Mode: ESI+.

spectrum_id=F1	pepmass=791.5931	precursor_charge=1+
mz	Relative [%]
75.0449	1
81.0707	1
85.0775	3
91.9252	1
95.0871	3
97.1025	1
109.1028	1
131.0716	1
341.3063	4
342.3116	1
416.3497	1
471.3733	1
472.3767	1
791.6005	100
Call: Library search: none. Formula: undetermined. Small ions: 81.0707 C6H9+, 75.0449 C3H7O2+. Eluted at 5.9 min.

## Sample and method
Sample origin: Homo sapiens
Instrument: Q Exactive
Preparation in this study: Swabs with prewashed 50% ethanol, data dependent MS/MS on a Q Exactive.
Extract: 50% ethanol swab
Material: skin or object surface swab
Title: MS Group 4 Person 4.1 through 4.4
MassIVE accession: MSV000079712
